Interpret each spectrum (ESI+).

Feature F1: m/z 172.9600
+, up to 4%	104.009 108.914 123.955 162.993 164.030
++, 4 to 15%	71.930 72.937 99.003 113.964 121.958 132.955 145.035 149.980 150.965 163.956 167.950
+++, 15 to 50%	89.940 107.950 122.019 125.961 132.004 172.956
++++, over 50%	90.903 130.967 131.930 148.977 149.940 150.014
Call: Likely inorganic or metal-containing ion. Observed at 265 s.

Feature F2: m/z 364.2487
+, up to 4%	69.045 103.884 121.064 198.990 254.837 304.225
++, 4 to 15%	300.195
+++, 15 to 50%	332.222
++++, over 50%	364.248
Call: Main product ions: 332.222 C20H30NO3+, 300.195 C19H26NO2+, 121.064 C8H9O+. Likely formula C21H33NO4 ([M+H]+, ion C21H34NO4+). Observed at 265 s.

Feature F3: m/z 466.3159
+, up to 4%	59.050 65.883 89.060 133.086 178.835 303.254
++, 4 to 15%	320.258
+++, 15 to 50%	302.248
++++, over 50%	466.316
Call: Best ion formula, uncertain: C26H44NO6+. A better scan would help confirm this. Observed at 266 s.

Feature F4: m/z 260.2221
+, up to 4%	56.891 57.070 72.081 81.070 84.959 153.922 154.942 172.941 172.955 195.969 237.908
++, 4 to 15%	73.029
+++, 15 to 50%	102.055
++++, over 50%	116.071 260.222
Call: Assigned ions: 116.071 C5H10NO2+, 102.055 C4H8NO2+, 73.029 C3H5O2+. Likely formula C14H29NO3 ([M+H]+, ion C14H30NO3+). Observed at 267 s.

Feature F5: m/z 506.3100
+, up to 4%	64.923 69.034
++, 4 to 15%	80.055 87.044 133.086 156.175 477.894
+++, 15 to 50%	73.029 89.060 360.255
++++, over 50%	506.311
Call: Fragment formulas: 360.255 C22H34NO3+, 156.175 C10H22N+, 73.029 C3H5O2+. Best ion formula, uncertain: C28H44NO7+. Observed at 268 s.

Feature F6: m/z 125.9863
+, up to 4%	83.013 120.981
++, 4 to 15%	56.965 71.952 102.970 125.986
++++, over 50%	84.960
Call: Reads as calcium adduct ion (CaC3H4NO2+). Observed at 269 s.

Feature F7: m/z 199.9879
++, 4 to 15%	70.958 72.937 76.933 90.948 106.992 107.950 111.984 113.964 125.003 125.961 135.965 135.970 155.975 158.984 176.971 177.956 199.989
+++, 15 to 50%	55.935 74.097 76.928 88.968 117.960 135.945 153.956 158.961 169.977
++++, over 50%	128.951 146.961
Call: Likely inorganic or metal-containing ion. Observed at 270 s.

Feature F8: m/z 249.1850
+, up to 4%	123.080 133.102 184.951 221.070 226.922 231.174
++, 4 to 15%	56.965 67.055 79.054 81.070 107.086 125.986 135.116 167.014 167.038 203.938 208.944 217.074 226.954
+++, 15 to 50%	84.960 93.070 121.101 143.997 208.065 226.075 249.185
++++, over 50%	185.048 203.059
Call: Composition C16H25O2+; not identified further. A better scan would help confirm this. Some main peaks are unassigned, so the spectrum may be mixed. Observed at 271 s.

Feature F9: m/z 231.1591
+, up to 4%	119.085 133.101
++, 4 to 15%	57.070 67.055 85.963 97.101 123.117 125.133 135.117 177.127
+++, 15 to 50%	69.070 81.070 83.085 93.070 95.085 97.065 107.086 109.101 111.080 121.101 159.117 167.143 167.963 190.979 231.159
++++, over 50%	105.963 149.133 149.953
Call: Assigned ions: 167.143 C11H19O+, 149.133 C11H17+, 83.085 C6H11+, 69.070 C5H9+. Tentatively Dodecanedioic acid, O=C(O)CCCCCCCCCCC(=O)O or a related isomer (C12H22O4, [M+H]+). Class: Fatty Acyls. Observed at 272 s.
Structure candidates for C12H22O4 [M+H]+, most likely first: Dodecanedioic acid, O=C(O)CCCCCCCCCCC(=O)O 0.59 | 3,8-dimethyldecanedioic acid, CC(CCCCC(C)CC(=O)O)CC(=O)O 0.03 | none of these 0.38

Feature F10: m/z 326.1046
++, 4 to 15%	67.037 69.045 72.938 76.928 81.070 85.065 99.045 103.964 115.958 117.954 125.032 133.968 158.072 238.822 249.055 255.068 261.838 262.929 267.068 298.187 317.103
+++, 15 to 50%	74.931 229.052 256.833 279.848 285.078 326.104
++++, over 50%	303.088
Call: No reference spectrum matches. No formula scored well. Small ions: 99.045 C5H7O2+, 85.065 C5H9O+, 81.070 C6H9+, 69.045 C3H5N2+. Observed at 272 s.

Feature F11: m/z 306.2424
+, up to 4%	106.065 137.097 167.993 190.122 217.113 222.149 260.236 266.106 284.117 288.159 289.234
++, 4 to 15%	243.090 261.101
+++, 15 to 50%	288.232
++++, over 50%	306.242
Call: Best ion formula, uncertain: C19H32NO2+. Observed at 274 s.

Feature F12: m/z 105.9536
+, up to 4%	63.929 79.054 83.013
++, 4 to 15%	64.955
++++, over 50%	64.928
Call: Likely inorganic or metal-containing ion. Observed at 275 s.

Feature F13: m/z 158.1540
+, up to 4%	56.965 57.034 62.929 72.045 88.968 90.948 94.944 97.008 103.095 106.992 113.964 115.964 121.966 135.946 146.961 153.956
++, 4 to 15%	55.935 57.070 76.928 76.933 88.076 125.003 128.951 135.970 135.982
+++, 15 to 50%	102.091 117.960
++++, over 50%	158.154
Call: Likely formula C9H19NO ([M+H]+, ion C9H20NO+). Observed at 275 s.

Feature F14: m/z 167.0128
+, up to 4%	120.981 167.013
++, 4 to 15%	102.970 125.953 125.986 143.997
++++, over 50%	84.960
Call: Likely inorganic or metal-containing ion. Observed at 276 s.

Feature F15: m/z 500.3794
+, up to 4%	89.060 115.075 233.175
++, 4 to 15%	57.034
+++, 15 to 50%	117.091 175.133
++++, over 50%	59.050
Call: Peaks explained: 175.133 C9H19O3+, 117.091 C6H13O2+, 59.050 C3H7O+. Likely PPG (8), CC(O)COC(C)COC(C)COC(C)COC(C)COC(C)COC(C)COC(C)CO (C24H50O9, [M+NH4]+). Class: Organooxygen compounds. Observed at 276 s.
Structure candidates for C24H50O9 [M+NH4]+, most likely first: PPG (8), CC(O)COC(C)COC(C)COC(C)COC(C)COC(C)COC(C)COC(C)CO 0.72 | CC(O)COC(C)COC(C)COC(C)COCC(C)OCC(C)OCC(C)OCC(C)O 0.06 | none of these 0.22

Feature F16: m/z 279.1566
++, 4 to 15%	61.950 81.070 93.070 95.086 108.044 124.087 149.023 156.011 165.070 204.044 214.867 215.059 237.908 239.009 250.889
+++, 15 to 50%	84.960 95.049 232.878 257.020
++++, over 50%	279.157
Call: Best ion formula, uncertain: C14H24NaO4+. This ion alone may not settle the call. Observed at 277 s.

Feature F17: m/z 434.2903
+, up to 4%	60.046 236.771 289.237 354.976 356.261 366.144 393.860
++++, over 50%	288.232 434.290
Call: Best ion formula, uncertain: C25H40NO5+. Observed at 277 s.

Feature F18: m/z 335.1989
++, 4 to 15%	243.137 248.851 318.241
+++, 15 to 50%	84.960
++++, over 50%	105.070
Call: Likely formula C19H22N6 ([M+H]+, ion C19H23N6+). A better scan would help confirm this. Observed at 278 s.
Structure candidates for C19H22N6 [M+H]+, most likely first: 2-N,4-N-bis(2-phenylethyl)-1,3,5-triazine-2,4,6-triamine, Nc1nc(NCCc2ccccc2)nc(NCCc2ccccc2)n1 0.04 | Cc1ccccc1CNc1nc(N)nc(NCc2ccccc2C)n1 (in silico) 0.04 | Cc1ccc(CNc2nc(N)nc(NCc3ccc(C)cc3)n2)cc1 (in silico) 0.03 | none of these 0.89

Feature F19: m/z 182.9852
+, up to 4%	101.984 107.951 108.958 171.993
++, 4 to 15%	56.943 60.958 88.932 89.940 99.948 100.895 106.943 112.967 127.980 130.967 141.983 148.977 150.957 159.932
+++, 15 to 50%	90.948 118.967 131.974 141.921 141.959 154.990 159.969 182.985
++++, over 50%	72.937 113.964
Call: Likely inorganic or metal-containing ion. Observed at 278 s.

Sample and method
MS platform: Q Exactive
Sample: run type: blank; method: C18 reverse phase, positive mode, Q Exactive
Project: ONR Primary - plasma
Repository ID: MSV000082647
